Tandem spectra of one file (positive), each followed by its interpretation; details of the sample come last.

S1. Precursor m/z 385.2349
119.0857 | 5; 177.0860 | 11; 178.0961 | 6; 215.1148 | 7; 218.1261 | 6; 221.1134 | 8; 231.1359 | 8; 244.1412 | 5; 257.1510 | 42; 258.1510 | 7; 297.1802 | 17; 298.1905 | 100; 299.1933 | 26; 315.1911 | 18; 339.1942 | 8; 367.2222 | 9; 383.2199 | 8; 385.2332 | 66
Ion formula probably C22H34NaO4+. A better scan would help confirm this. Estimated probability 0.71. RT 7.5 min.
Assigned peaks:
119.0857 = C9H11+
221.1134 = C11H18NaO3+ loss of C11H16O
297.1802 = C18H26NaO2+ loss of C4H8O2
315.1911 = C18H28NaO3+ loss of C4H6O
339.1942 = C20H28NaO3+ loss of C2H6O
367.2222 = C22H32NaO3+ loss of H2O
385.2332 = C22H34NaO4+ precursor

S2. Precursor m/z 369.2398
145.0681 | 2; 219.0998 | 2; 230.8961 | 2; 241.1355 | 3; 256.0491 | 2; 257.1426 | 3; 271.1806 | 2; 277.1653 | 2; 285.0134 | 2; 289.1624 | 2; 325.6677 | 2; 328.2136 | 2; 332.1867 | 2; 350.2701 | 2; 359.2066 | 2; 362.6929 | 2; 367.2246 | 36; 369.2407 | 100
Ion formula probably C22H34NaO3+. A better scan would help confirm this. RT 7.6 min.

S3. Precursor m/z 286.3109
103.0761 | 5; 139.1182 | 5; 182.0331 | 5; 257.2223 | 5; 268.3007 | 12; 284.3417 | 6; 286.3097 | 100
Ion formula probably C18H40NO+. RT 7.6 min.

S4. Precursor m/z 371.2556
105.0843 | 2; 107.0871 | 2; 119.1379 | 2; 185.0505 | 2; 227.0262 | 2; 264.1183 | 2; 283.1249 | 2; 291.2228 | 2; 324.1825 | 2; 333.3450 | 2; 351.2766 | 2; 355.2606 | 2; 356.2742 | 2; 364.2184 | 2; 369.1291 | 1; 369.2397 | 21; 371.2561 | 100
Ion formula probably C24H35O3+. A better scan would help confirm this. RT 7.9 min.

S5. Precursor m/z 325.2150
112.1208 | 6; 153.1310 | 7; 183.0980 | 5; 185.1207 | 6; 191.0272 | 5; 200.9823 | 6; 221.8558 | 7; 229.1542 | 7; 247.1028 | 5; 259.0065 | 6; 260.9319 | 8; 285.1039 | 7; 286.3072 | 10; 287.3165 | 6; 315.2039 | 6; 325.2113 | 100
Ion formula probably C20H30NaO2+. Another ion of the same compound would help confirm this. RT 8.9 min.

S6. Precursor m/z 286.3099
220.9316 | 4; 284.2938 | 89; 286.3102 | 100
Ion formula probably C18H40NO+. A better scan would help confirm this. RT 9.1 min.

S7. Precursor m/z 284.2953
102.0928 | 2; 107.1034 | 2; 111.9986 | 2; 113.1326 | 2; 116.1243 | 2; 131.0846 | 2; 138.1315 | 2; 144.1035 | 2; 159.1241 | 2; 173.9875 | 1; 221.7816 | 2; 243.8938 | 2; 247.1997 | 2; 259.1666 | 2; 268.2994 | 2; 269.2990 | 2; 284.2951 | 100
The ion is C18H38NO+. RT 9.1 min.

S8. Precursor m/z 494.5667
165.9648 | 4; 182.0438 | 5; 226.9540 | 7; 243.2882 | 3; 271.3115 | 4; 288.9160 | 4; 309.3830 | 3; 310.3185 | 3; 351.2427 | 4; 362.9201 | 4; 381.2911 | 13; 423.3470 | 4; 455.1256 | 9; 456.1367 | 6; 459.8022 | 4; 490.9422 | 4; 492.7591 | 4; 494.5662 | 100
Ion formula probably C34H72N+. A better scan would help confirm this. RT 9.3 min.

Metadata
Sample origin: Cyanobacteria
Instrument: maXis
Preparation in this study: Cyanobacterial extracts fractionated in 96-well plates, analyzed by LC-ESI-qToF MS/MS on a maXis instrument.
Method: LC-ESI-qToF MS/MS, maXis
Dataset: Cyanobacteria
